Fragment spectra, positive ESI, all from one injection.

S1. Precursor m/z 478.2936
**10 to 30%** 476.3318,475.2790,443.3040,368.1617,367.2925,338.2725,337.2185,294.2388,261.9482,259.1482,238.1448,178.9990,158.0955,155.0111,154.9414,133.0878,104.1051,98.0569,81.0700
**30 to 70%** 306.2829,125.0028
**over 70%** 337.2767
Ion formula probably C23H45NO7P+. Retention time: 5.0 min.

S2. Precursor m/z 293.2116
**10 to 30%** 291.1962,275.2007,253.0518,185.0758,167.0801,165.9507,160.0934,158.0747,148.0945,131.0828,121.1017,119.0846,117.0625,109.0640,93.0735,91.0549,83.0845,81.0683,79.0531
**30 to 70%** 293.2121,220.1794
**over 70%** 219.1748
Ion formula C18H29O3+; adduct and structure open. Retention time: 5.1 min.

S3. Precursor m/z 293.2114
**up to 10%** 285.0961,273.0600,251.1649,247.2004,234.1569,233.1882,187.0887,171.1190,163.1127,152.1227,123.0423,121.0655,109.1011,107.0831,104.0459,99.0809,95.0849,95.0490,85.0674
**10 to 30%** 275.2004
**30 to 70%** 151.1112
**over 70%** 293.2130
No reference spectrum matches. Formula: undetermined. Losses from the precursor: H2O to 275.2004. By mass alone: 109.1011 C8H13+, 95.0490 C6H7O+. Retention time: 5.0 min.

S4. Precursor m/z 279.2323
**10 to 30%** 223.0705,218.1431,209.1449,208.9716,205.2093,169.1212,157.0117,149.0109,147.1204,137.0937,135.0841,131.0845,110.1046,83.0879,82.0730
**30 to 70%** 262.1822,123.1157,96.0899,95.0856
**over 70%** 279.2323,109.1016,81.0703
A weak lead: FA 18:3, C18H30O2, [M+H]+. Some main peaks are unassigned, so the spectrum may be mixed. Retention time: 5.1 min.

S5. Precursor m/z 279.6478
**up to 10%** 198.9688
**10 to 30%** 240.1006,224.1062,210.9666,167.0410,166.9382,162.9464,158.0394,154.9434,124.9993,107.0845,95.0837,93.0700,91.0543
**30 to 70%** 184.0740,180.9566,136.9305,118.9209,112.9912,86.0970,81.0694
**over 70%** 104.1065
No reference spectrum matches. Formula: undetermined. Retention time: 5.0 min.

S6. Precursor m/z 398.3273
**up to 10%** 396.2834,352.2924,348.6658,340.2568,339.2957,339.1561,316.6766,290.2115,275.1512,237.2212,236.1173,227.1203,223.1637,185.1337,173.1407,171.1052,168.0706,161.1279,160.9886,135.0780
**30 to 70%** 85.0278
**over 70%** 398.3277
Ion formula probably C23H44NO4+. Estimated probability 0.57. Retention time: 5.0 min.
Peak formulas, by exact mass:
- 85.0278 = C4H5O2+
- 237.2212 = C16H29O+
- 398.3277 = C23H44NO4+ (precursor)

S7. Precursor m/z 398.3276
**up to 10%** 396.2831,339.2559,224.1113,144.1018,135.1151,129.0781,123.1184,81.0707
**30 to 70%** 85.0283
**over 70%** 398.3289
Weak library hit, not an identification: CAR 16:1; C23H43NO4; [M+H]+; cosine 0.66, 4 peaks. Tentative formulas, best first: C23H44NO4+ (score 0.41, explains 38%). By mass alone: 144.1018 C7H14NO2+, 85.0283 C4H5O2+. Retention time: 5.0 min.

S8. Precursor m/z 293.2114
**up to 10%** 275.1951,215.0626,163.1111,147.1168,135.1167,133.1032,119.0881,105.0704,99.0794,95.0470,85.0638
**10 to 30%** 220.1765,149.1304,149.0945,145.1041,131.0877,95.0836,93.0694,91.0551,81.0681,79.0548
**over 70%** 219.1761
Ion formula C18H29O3+; adduct and structure open. Retention time: 5.1 min.

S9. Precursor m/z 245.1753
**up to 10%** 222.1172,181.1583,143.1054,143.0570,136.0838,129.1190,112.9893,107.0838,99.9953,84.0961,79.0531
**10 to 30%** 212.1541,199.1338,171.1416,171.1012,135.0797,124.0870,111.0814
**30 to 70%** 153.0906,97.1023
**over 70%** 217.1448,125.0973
Ion formula C13H25O4+; adduct and structure open. This scan alone may not settle the call. Retention time: 5.0 min.

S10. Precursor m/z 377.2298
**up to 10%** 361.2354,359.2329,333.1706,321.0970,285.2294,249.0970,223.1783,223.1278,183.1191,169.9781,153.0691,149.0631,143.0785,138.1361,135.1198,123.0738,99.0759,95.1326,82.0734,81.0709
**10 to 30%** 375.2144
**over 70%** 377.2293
Ion formula probably C20H34NaO5+. The call may need more than this one scan. Retention time: 5.1 min.

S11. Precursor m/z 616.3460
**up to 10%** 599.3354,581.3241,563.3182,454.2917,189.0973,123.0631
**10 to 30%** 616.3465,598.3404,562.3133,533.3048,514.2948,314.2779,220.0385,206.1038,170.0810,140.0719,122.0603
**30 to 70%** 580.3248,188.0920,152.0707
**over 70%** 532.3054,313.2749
C27H55NO12P+; most likely C27H54NO12P as [M+H]+. No structure assigned. Retention time: 5.0 min.

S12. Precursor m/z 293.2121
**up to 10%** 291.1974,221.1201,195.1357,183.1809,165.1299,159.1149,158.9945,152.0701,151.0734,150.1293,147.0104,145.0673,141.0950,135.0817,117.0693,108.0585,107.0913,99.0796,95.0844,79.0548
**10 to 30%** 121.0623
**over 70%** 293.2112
Ion formula C18H29O3+; adduct and structure open. This scan alone may not settle the call. Retention time: 5.0 min.

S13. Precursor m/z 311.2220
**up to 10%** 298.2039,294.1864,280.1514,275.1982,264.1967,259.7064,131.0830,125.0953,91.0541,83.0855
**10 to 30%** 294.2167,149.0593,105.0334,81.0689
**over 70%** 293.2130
C18H31O4+; most likely C18H30O4 as [M+H]+. No structure assigned. Retention time: 5.0 min.

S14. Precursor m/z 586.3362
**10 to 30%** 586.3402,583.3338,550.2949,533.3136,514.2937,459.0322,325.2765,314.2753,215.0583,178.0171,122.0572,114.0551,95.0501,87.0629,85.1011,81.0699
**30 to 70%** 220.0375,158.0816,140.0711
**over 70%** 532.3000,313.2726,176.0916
C26H53NO11P+; most likely C26H52NO11P as [M+H]+. No structure assigned. This scan alone may not settle the call. Estimated probability 0.74. Retention time: 5.1 min.
Peak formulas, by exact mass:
- 81.0699 = C6H9+
- 85.1011 = C6H13+
- 95.0501 = C6H7O+
- 114.0551 = C5H8NO2+
- 140.0711 = C7H10NO2+
- 158.0816 = C7H12NO3+
- 176.0916 = C7H14NO4+
- 215.0583 = C12H9NO3+•
- 220.0375 = C7H11NO5P+
- 325.2765 = C23H35N+•
- 514.2937 = C26H45NO7P+ loss of H8O4
- 586.3402 = C26H53NO11P+ (precursor)

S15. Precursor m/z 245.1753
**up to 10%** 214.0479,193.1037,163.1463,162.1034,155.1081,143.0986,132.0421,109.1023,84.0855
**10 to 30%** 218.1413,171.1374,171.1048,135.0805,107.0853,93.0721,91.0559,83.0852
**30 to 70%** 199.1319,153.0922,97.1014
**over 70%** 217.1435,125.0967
Likely Diethyl azelate, CCOC(=O)CCCCCCCC(=O)OCC (C13H24O4, [M+H]+). Estimated probability 0.78. Retention time: 5.0 min.
Peak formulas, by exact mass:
- 83.0852 = C6H11+
- 97.1014 = C7H13+
- 107.0853 = C8H11+
- 125.0967 = C8H13O+
- 171.1374 = C10H19O2+ from *CCCCCCCC(=O)OCC
- 199.1319 = C11H19O3+ loss of C2H6O
- 217.1435 = C11H21O4+ loss of C2H4
Possible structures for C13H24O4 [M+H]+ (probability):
- Diethyl azelate, CCOC(=O)CCCCCCCC(=O)OCC, p=0.78
- not listed, p=0.22

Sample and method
Organism: Homo sapiens
Acquired on: maXis
Sample: recent antibiotic use: <1 week; material: stool; extract: ethanol extraction
Title: CMI - UVA Fecal Metabolomics 10.11.2018
